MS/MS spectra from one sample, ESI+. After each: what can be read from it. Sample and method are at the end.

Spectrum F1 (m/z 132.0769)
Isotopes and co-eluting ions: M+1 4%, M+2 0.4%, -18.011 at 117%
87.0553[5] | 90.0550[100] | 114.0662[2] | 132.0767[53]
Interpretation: Likely Creatine, CN(CC(=O)O)C(=N)N (C4H9N3O2, [M+H]+). Likely class: Carboxylic acids and derivatives. Eluted at 1.0 min. Collision energy 35.
Peak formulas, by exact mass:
132.0767: precursor
90.0550: C3H8NO2+ loss of CH2N2
87.0553: C3H7N2O+ loss of CH3NO
Structure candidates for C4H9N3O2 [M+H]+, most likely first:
0.86 Creatine, CN(CC(=O)O)C(=N)N
0.14 something else

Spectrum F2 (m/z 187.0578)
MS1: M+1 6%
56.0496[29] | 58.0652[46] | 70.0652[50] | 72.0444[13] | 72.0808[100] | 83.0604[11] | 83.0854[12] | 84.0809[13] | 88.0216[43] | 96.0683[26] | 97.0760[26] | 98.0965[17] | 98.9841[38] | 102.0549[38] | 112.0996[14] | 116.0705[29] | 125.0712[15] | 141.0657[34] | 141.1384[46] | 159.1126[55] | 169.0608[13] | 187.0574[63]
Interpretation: Low-mass fragments fit 141.0657 C6H9N2O2+, 83.0604 C4H7N2+, 56.0496 C3H6N+. No confident formula. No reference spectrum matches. Eluted at 1.0 min. Collision energy 35.

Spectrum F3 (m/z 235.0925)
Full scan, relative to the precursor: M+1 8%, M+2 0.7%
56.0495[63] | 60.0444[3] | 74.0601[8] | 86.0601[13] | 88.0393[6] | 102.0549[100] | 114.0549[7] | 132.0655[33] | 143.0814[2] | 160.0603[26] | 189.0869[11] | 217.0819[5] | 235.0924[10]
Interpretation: Likely Ethylenediaminetriacetic acid, O=C(O)CNCCN(CC(=O)O)CC(=O)O (C8H14N2O6, [M+H]+). Likely class: Carboxylic acids and derivatives. Eluted at 1.6 min. Collision energy 35.
Peak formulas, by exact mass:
235.0924: precursor
217.0819: C8H13N2O5+ loss of H2O
189.0869: C7H13N2O4+ loss of CH2O2
160.0603: C6H10NO4+ (*CCN(CC(=O)O)CC(=O)O)
132.0655: C5H10NO3+
114.0549: C5H8NO2+
102.0549: C4H8NO2+ (*CCNCC(=O)O)
88.0393: C3H6NO2+
86.0601: C4H8NO+
74.0601: C3H8NO+
56.0495: C3H6N+
Structure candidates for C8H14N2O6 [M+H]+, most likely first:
0.71 Ethylenediaminetriacetic acid, O=C(O)CNCCN(CC(=O)O)CC(=O)O
0.29 something else

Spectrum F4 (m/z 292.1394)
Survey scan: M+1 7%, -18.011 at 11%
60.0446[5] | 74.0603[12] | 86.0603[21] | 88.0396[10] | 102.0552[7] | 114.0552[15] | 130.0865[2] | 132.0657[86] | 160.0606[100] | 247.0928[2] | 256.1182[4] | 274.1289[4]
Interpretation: Ion C12H22NO7+, likely [M+H]+ of C12H21NO7; structure open. Likely class: Carboxylic acids and derivatives. Eluted at 1.6 min. Collision energy 35.
Peak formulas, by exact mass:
274.1289: C12H20NO6+ loss of H2O
160.0606: C6H10NO4+
132.0657: C5H10NO3+
114.0552: C5H8NO2+
102.0552: C4H8NO2+
88.0396: C3H6NO2+
86.0603: C4H8NO+
74.0603: C3H8NO+
60.0446: C2H6NO+

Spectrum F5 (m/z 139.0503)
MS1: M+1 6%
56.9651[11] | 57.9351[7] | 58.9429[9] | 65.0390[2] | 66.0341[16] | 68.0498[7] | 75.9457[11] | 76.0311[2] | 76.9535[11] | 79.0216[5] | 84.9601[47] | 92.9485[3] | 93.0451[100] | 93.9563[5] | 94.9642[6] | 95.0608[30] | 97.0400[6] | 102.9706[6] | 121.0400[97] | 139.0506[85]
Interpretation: Likely Urocanic acid, O=C(O)C=Cc1cnc[nH]1 (C6H6N2O2, [M+H]+). Eluted at 1.5 min. Collision energy 35.
Peak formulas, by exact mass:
139.0506: precursor
121.0400: C6H5N2O+ loss of H2O
97.0400: C4H5N2O+ loss of C2H2O
95.0608: C5H7N2+ loss of CO2
93.0451: C5H5N2+ loss of CH2O2
68.0498: C4H6N+ loss of C2HNO2
66.0341: C4H4N+ loss of C2H3NO2
Structure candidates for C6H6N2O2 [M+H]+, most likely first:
0.83 Urocanic acid, O=C(O)C=Cc1cnc[nH]1
0.04 2-(1H-pyrimidin-6-ylidene)acetic acid, O=C(O)C=C1C=CN=CN1
0.03 3-pyrazol-1-ylprop-2-enoic acid, O=C(O)C=Cn1cccn1
0.10 something else

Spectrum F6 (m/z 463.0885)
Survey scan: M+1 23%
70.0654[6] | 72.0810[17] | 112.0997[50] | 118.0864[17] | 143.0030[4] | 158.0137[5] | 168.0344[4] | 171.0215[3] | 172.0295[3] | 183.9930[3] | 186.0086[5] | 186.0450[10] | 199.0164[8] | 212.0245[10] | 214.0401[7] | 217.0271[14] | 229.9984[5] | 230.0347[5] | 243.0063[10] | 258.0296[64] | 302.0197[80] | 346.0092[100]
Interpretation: Low-mass fragments fit 118.0864 C5H12NO2+, 72.0810 C4H10N+, 70.0654 C4H8N+. No confident formula. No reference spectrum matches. Eluted at 1.2 min. Collision energy 35.

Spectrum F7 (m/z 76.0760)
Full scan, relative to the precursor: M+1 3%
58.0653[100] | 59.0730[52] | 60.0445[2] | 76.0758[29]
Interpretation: Likely Trimethylamine N-oxide, C[N+](C)(C)[O-] (C3H9NO, [M+H]+). Likely class: Organonitrogen compounds. Eluted at 1.0 min. Collision energy 35.
Peak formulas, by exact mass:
76.0758: precursor
58.0653: C3H8N+ loss of H2O
Structure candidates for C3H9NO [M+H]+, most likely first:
0.90 Trimethylamine N-oxide, C[N+](C)(C)[O-]
0.10 something else

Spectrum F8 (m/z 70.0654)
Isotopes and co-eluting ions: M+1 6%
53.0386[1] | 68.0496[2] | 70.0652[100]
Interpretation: Ion formula C4H8N+; adduct and structure open. Eluted at 1.0 min. Collision energy 35.

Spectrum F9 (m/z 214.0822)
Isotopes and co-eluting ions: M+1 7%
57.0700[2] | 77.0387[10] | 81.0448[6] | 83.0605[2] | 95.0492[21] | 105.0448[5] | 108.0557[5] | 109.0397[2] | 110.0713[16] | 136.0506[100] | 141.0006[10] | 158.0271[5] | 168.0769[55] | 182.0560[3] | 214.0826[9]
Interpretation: Likely 3-(1H-imidazol-5-yl)-2-(methoxycarbonylamino)propanoic acid, COC(=O)NC(Cc1cnc[nH]1)C(=O)O (C8H11N3O4, [M+H]+). Likely class: Carboxylic acids and derivatives. Eluted at 1.5 min. Collision energy 35.
Peak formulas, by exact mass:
214.0826: precursor
168.0769: C7H10N3O2+ loss of CH2O2
136.0506: C6H6N3O+ loss of C2H6O3
110.0713: C5H8N3+ histidine immonium
108.0557: C5H6N3+
105.0448: C6H5N2+
95.0492: C6H7O+
81.0448: C4H5N2+ (*Cc1cnc[nH]1)
77.0387: C6H5+
Structure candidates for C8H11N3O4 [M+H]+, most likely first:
0.72 3-(1H-imidazol-5-yl)-2-(methoxycarbonylamino)propanoic acid, COC(=O)NC(Cc1cnc[nH]1)C(=O)O
0.28 something else

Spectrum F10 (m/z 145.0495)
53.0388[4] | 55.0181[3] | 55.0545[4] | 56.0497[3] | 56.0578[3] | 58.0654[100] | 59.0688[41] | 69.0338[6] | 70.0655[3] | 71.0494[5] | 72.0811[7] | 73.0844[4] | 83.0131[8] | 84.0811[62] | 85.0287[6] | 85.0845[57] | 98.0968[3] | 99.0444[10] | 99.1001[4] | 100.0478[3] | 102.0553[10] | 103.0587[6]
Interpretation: Low-mass fragments fit 99.0444 C5H7O2+, 85.0287 C4H5O2+, 83.0131 C4H3O2+, 69.0338 C4H5O+. No confident formula. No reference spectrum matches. The spectrum may be mixed. Eluted at 1.2 min. Collision energy 35.

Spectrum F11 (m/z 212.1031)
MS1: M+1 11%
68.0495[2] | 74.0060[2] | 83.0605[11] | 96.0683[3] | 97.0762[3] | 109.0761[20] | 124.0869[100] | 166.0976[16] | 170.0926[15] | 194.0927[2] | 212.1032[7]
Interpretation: [M+H]+ of C9H13N3O3; best candidate, uncertain: N-Acetyl-1-methyl-histidine, CC(=O)NC(Cc1cn(C)cn1)C(=O)O. Likely class: Carboxylic acids and derivatives. Eluted at 1.3 min. Collision energy 35.
Peak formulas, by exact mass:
212.1032: precursor
170.0926: C7H12N3O2+ loss of C2H2O
166.0976: C8H12N3O+ loss of CH2O2
124.0869: C6H10N3+ loss of C3H4O3
109.0761: C6H9N2+
83.0605: C4H7N2+
Structure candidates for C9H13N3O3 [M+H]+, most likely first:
0.53 N-Acetyl-1-methyl-histidine, CC(=O)NC(Cc1cn(C)cn1)C(=O)O
0.05 N-Acetyl-3-methylhistidine, CC(=O)NC(Cc1cncn1C)C(=O)O
0.42 something else

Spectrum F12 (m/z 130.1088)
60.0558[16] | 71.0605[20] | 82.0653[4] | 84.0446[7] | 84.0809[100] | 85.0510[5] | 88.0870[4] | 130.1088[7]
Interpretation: Ion C4H12N5+, likely [M+H]+ of C4H11N5; structure open. Much of the strong signal is not assigned to this ion. The spectrum may be mixed. Eluted at 1.0 min. Collision energy 35.

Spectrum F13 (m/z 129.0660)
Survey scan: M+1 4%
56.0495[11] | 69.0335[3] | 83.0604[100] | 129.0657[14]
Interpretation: Ion C5H9N2O2+, likely [M+H]+ of C5H8N2O2; structure open. Likely class: Carboxylic acids and derivatives. Eluted at 1.0 min. Collision energy 35.
Peak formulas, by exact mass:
129.0657: precursor
83.0604: C4H7N2+ loss of CH2O2
56.0495: C3H6N+ loss of C2H3NO2
Structure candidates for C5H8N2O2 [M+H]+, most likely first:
0.09 1,4,5,6-tetrahydropyridazine-6-carboxylic acid, O=C(O)C1CCC=NN1
0.08 3-methyl-4,5-dihydro-1H-pyrazole-5-carboxylic acid, CC1=NNC(C(=O)O)C1
0.07 1,2,5,6-tetrahydropyrimidine-6-carboxylic acid, O=C(O)C1CC=NCN1
0.06 2-Amino-4-cyanobutanoic acid, N#CCCC(N)C(=O)O
0.70 something else

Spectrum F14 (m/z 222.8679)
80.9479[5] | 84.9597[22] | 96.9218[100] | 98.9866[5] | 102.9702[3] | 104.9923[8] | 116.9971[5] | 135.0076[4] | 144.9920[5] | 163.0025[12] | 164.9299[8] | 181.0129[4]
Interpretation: Likely inorganic or metal-containing ion. Eluted at 0.9 min. Collision energy 35.

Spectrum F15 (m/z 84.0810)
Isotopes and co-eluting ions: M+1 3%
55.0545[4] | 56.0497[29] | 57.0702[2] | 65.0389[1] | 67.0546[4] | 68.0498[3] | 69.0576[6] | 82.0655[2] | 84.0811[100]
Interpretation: Ion C5H10N+, likely [M+H]+ of C5H9N; structure open. Eluted at 1.3 min. Collision energy 35.
Peak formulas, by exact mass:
84.0811: precursor
68.0498: C4H6N+ loss of CH4
67.0546: C5H7+ loss of NH3
57.0702: C4H9+ loss of HCN
56.0497: C3H6N+ loss of C2H4
55.0545: C4H7+ loss of CH3N

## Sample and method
MS platform: Thermo Orbitrap ID-X tribrid
Run details: run type: pooled QC; chromatography: Reversed phase; Thermo Accucore C18 (100 2.1mm, 2.6um); material: Blood (plasma)
Data set: Metabolomics of COVID patients
Accession: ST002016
